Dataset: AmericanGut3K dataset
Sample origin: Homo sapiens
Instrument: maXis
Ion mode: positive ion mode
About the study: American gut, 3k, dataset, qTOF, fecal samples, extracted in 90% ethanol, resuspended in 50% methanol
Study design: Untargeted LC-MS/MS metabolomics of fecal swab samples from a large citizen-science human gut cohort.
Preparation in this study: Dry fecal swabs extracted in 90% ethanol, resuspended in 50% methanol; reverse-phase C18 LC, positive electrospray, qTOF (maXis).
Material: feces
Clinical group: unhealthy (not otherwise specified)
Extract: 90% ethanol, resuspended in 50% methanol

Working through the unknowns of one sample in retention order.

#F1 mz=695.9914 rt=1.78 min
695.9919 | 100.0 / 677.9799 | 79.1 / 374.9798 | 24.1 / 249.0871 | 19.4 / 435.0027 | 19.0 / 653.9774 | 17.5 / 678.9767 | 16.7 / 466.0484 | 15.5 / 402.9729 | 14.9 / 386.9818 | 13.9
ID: Neutral losses: H2O to 677.9799, C2H2O to 653.9774.

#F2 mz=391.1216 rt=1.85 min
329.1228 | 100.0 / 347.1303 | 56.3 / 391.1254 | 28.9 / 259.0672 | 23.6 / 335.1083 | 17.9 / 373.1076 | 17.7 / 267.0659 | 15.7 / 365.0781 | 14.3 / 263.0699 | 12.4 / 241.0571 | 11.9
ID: Neutral losses: H2O to 373.1076, CO2 to 347.1303.

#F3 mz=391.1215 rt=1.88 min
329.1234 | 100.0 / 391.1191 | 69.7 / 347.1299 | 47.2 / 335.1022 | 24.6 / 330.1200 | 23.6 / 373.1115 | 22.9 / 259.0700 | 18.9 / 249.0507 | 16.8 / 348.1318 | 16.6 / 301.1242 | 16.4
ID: Neutral losses: CO2 to 347.1299.

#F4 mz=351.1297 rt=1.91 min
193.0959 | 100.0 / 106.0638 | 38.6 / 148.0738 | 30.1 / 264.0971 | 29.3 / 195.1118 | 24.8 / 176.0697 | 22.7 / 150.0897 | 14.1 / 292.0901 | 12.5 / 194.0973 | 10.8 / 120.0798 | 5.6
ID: Small ions: 120.0798 C8H10N+, 106.0638 C7H8N+. Formula candidates: C18H18F3N2O2+, score 0.19.

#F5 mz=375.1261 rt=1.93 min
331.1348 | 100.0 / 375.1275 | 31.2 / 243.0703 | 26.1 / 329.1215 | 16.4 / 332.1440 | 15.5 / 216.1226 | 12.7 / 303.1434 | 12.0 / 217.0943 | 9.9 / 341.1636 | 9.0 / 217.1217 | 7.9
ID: Neutral losses: CO2 to 331.1348. Ion C15H20N4NaO6+, likely [M+Na]+ of C15H20N4O6; structure open. Another ion of the same compound would help confirm this. Estimated probability 0.78.

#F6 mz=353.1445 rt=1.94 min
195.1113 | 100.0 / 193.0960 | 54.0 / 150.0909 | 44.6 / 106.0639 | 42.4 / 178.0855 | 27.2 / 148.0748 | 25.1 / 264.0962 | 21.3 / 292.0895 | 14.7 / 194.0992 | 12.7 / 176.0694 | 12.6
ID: Main product ions: 195.1113 C10H15N2O2+, 193.0960 C10H13N2O2+, 150.0909 C9H12NO+. Ion C15H21N4O6+, likely [M+H]+ of C15H20N4O6; structure open. Estimated probability 0.83.

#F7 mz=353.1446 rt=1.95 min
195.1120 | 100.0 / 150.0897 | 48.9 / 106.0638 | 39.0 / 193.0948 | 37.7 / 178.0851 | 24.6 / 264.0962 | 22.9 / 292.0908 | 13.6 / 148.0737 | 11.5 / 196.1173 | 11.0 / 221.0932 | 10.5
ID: Assigned ions: 195.1120 C10H15N2O2+, 150.0897 C9H12NO+. Ion C15H21N4O6+, likely [M+H]+ of C15H20N4O6; structure open. Estimated probability 0.83.

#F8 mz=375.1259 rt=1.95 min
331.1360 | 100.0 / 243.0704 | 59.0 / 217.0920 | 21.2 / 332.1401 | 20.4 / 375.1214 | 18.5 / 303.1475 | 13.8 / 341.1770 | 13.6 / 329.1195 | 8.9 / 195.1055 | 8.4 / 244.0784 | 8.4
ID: Neutral losses: CO2 to 331.1360. Ion C15H20N4NaO6+, likely [M+Na]+ of C15H20N4O6; structure open. Another ion of the same compound would help confirm this. Estimated probability 0.78.

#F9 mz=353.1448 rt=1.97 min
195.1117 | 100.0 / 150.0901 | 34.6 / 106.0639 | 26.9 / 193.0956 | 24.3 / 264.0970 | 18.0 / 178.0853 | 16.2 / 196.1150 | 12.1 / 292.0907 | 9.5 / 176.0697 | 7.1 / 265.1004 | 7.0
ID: Assigned ions: 264.0970 C12H14N3O4+, 195.1117 C10H15N2O2+, 193.0956 C10H13N2O2+, 178.0853 C10H12NO2+, 150.0901 C9H12NO+, 106.0639 C7H8N+. Ion C15H21N4O6+, likely [M+H]+ of C15H20N4O6; structure open. Estimated probability 0.83.

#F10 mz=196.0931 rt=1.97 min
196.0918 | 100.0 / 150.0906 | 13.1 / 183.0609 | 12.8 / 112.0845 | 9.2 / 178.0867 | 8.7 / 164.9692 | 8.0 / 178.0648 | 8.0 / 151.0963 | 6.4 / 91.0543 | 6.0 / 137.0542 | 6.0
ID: Ion formula probably C8H15NNaO3+. Another ion of the same compound would help confirm this.

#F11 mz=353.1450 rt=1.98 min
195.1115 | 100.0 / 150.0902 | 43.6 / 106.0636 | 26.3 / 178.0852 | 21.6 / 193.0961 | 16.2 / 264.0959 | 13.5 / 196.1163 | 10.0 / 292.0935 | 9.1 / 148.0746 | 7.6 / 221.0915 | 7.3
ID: Fragment formulas: 195.1115 C10H15N2O2+, 150.0902 C9H12NO+, 106.0636 C7H8N+. Ion C15H21N4O6+, likely [M+H]+ of C15H20N4O6; structure open. Estimated probability 0.83.

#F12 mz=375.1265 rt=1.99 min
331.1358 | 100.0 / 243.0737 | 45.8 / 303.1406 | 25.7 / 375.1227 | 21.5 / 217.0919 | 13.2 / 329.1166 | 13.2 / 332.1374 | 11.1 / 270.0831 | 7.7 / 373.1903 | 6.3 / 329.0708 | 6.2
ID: Neutral losses: CO2 to 331.1358. Ion C15H20N4NaO6+, likely [M+Na]+ of C15H20N4O6; structure open. Another ion of the same compound would help confirm this. Estimated probability 0.76.

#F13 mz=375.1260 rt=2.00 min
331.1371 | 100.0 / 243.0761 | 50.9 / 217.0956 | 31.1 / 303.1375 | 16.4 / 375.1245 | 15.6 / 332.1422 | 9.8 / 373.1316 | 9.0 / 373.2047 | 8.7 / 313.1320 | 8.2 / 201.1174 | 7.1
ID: Ion C15H20N4NaO6+, likely [M+Na]+ of C15H20N4O6; structure open. Another ion of the same compound would help confirm this. Estimated probability 0.77.

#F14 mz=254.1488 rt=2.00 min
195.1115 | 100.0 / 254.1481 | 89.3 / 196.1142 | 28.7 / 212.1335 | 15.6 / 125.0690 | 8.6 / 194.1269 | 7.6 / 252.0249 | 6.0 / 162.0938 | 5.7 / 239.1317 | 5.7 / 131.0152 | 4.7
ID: Formula candidates: C12H20N3O3+, score 0.15.

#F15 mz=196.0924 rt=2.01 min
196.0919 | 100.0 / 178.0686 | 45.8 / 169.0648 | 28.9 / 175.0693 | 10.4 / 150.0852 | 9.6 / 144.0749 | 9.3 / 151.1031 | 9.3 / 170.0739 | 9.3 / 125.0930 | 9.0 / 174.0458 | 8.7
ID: Neutral losses: CH2O2 to 150.0852. Ion formula probably C8H15NNaO3+. This scan alone may not settle the call.
